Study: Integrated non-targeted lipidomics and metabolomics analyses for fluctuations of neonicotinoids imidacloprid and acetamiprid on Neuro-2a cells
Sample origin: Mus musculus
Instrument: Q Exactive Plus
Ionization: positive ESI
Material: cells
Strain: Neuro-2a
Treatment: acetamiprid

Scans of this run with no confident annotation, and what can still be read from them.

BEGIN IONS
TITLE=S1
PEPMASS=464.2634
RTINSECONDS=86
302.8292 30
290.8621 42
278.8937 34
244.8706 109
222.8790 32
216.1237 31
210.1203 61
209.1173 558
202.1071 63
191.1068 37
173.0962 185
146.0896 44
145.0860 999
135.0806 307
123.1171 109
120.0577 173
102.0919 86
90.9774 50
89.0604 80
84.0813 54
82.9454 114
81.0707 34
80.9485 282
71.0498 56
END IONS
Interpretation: Candidate ion formulas, none certain: C25H38NO7+, score 0.50. If C25H38NO7+: assigned ions: 209.1173 C12H17O3+, 202.1071 C9H16NO4+, 173.0962 C12H13O+, 145.0860 C7H13O3+, 135.0806 C9H11O+, 71.0498 C4H7O+.

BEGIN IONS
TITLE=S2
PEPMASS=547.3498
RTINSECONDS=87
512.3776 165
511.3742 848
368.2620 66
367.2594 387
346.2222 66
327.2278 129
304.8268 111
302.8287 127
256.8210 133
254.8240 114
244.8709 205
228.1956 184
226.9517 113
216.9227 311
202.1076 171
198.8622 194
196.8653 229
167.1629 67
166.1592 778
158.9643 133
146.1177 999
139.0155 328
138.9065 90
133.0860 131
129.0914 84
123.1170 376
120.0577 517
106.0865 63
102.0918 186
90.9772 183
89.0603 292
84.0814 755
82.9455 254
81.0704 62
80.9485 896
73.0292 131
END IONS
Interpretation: Neutral losses: HCl to 511.3742. Small ions: 166.1592 C11H20N+, 129.0914 C7H13O2+, 106.0865 C4H12NO2+, 102.0918 C5H12NO+, 89.0603 C4H9O2+, 84.0814 C5H10N+, 81.0704 C6H9+, 73.0292 C3H5O2+. Possible markers: 89.0603 (polyethylene glycol unit), 84.0814 (lysine or pipecolate immonium).

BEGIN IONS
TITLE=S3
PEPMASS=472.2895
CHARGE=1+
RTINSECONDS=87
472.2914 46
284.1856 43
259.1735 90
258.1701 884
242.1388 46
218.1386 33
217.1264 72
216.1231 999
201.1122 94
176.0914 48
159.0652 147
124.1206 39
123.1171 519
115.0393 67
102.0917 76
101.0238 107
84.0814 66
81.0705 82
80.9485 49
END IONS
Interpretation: Candidate ion formulas, none certain: C24H42NO8+, score 0.60. If C24H42NO8+: peaks explained: 284.1856 C15H26NO4+, 258.1701 C13H24NO4+, 242.1388 C12H20NO4+, 216.1231 C10H18NO4+, 201.1122 C10H17O4+, 176.0914 C7H14NO4+, 159.0652 C7H11O4+, 115.0393 C5H7O3+, 101.0238 C4H5O3+, 81.0705 C6H9+.

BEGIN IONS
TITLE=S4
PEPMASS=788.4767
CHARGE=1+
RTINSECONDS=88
752.5312 54
751.5283 177
750.5257 125
669.4514 45
385.2700 69
368.2612 47
367.2589 118
269.1539 93 C18H21O2+
225.1269 81
223.1115 44
202.1073 65 C9H16NO4+
184.1697 216 C11H22NO+
177.1124 70 C8H17O4+
167.1629 128
166.1591 565 C11H20N+
165.0914 56 C10H13O2+
149.0962 68 C10H13O+
147.0804 159 C10H11O+
133.0860 530 C6H13O3+
131.0856 114 C10H11+
131.0706 52 C6H11O3+
123.1170 142
122.0549 64
121.0650 699 C8H9O+
120.0579 74
119.0492 51 C8H7O+
110.0968 55
107.0707 59 C4H11O3+
106.0736 43
105.0702 903 C8H9+
102.0918 364
89.0602 999 C4H9O2+
87.0446 172 C4H7O2+
85.0846 67
84.0814 747
80.9486 41
END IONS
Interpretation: Best ion formula, uncertain: C40H70NO14+. A better scan would help confirm this.

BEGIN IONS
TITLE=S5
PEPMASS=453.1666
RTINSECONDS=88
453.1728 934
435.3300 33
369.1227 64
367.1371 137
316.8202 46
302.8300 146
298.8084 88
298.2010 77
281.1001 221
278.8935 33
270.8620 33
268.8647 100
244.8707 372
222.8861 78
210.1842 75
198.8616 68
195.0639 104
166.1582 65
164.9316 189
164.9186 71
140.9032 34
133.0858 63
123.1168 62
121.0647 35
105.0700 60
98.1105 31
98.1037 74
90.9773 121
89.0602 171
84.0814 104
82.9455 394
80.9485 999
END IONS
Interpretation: Small ions: 105.0700 C8H9+, 89.0602 C4H9O2+, 84.0814 C5H10N+. Possible markers: 89.0602 (polyethylene glycol unit).

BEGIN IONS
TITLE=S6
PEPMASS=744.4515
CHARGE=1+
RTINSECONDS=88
269.1536 98 C18H21O2+
251.1440 30
225.1274 87 C16H17O+
223.1117 50 C16H15O+
177.1121 67 C8H17O4+
165.0912 73 C10H13O2+
149.0961 80 C10H13O+
147.0804 167 C10H11O+
133.0860 560 C6H13O3+
131.0856 116 C10H11+
131.0707 53 C6H11O3+
130.0863 41
122.0684 37
121.0650 742 C8H9O+
119.0494 50 C8H7O+
117.0911 30
107.0707 69 C4H11O3+
106.0736 48
105.0702 920 C8H9+
90.0636 30
89.0602 999 C4H9O2+
87.0447 175 C4H7O2+
84.0814 43
80.9484 44
END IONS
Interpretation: C38H66NO13+; most likely C38H62O13 as [M+NH4]+. No structure assigned.

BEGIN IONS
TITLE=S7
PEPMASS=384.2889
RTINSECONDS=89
340.2345 49
339.2319 185 C23H31O2+ (loss of C2H7N)
324.3260 138
284.1721 176
283.1693 999 C19H23O2+
202.1074 59
184.1697 31
123.1170 81
102.0917 192 C5H12NO+
82.9454 42
81.0704 31
80.9485 131
END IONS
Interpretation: Ion formula C25H38NO2+; adduct and structure open. Class: Benzene and substituted derivatives. A better scan would help confirm this.

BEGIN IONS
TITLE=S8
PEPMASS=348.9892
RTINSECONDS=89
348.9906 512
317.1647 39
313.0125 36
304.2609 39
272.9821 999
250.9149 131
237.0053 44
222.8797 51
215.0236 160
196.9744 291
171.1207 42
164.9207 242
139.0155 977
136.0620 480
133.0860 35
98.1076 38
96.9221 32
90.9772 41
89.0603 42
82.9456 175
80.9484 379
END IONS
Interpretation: Tentatively Tris(1-chloro-2-propyl)phosphate, CC(CCl)OP(=O)(OC(C)CCl)OC(C)CCl (C9H18Cl3O4P, [M+Na]+).

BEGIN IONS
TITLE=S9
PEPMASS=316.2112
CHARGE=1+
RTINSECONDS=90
316.2121 495 precursor
266.8927 54
261.0890 117
217.1266 57
216.1232 667 C10H18NO4+
205.0260 300
176.0919 191 C7H14NO4+
159.0654 93 C7H11O4+
149.0962 152 C10H13O+
135.0806 69 C9H11O+
128.1072 47 C7H14NO+
124.1204 30
123.1171 330
116.1073 88 C6H14NO+
115.0392 46 C5H7O3+
103.0950 46
102.0918 999 C5H12NO+
84.0813 30
82.9456 60
81.0705 37
80.9485 234
62.0609 44 C2H8NO+
57.0707 178 C4H9+
END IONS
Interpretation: [M+H]+ of C16H29NO5; a weak lead is COC(=O)CCC(=O)OCCN1C(C)(C)CC(O)CC1(C)C or something close to it.
Chance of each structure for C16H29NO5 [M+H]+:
COC(=O)CCC(=O)OCCN1C(C)(C)CC(O)CC1(C)C 0.40
C=C(CC(=O)OC)OOCCN1C(C)(C)CC(O)CC1(C)C 0.17
COC(=O)CCC(=O)OCCN1C(C)(C)CCC(O)C1(C)C 0.03
not listed 0.40

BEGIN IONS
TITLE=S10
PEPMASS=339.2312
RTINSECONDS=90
284.1727 163
283.1693 999 C19H23O2+ (loss of C4H8)
175.1119 102 C12H15O+
164.9315 39
147.1169 49 C11H15+
135.1170 36
121.1015 62 C9H13+
111.1172 37
109.1016 34
97.1017 63 C7H13+
95.0861 37
83.0862 56 C6H11+
81.0705 32
69.0706 43 C5H9+
57.0707 58 C4H9+
END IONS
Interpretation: Best ion formula, uncertain: C23H31O2+. A better scan would help confirm this.

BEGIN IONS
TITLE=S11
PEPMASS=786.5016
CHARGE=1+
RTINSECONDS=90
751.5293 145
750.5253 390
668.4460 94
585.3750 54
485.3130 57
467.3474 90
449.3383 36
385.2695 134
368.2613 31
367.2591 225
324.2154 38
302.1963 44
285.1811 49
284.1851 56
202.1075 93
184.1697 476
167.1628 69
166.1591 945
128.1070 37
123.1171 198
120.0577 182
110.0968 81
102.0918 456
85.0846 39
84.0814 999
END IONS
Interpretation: Neutral losses: HCl to 750.5253. Small ions: 166.1591 C11H20N+, 110.0968 C7H12N+, 102.0918 C5H12NO+, 84.0814 C5H10N+. Possible markers: 84.0814 (lysine or pipecolate immonium).

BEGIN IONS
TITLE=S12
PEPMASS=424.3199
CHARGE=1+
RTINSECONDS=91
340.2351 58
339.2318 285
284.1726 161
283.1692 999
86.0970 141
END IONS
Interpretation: Candidate ion formulas, none certain: C28H42NO2+, score 0.60. If C28H42NO2+: peaks explained: 339.2318 C23H31O2+, 283.1692 C19H23O2+, 86.0970 C5H12N+.

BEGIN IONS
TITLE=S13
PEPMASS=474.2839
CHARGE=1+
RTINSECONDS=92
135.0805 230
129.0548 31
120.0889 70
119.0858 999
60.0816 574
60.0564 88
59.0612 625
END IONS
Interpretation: Small ions: 119.0858 C9H11+, 60.0816 C3H10N+, 59.0612 C2H7N2+.

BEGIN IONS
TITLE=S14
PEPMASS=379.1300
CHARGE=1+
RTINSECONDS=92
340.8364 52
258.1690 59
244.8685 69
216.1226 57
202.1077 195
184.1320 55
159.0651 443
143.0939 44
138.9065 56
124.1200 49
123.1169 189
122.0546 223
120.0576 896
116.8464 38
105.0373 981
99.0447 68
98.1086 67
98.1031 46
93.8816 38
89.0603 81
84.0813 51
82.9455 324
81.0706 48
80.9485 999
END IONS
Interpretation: Ion formula C21H24KO4+; adduct and structure open. This ion alone may not settle the call. Some main peaks are unassigned, so the spectrum may be mixed.

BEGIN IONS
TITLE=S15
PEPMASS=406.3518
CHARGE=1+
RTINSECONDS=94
406.3535 999 precursor
361.3270 70
360.3235 316
345.3176 34
344.3159 215 C20H42NO3+ (loss of C2H6O2)
318.3011 18
301.2925 78
300.2898 470 C18H38NO2+
256.2632 100 C16H34NO+
238.1652 32 C10H24NO5+
220.9347 31
176.1287 49 C8H18NO3+
164.9207 22
146.1175 16
132.1021 42 C6H14NO2+
102.0918 20 C5H12NO+
90.9773 32
89.0604 25
82.9456 44
80.9486 105
END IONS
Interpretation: [M+H]+ of C22H47NO5; probably CCCCCCCCCCCCN(CCOCCO)CCOCCOCCO or a near isomer. Class: Organonitrogen compounds.
Chance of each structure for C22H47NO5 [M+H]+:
CCCCCCCCCCCCN(CCOCCO)CCOCCOCCO 0.74
not listed 0.26

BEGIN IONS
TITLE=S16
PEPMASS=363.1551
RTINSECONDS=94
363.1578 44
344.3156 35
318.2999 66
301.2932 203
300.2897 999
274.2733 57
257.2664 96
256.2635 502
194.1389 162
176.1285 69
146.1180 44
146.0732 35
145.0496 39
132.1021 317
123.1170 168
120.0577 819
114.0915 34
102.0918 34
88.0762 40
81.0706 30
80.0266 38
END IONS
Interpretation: Best ion formula, uncertain: C21H24NaO4+. This ion alone may not settle the call.
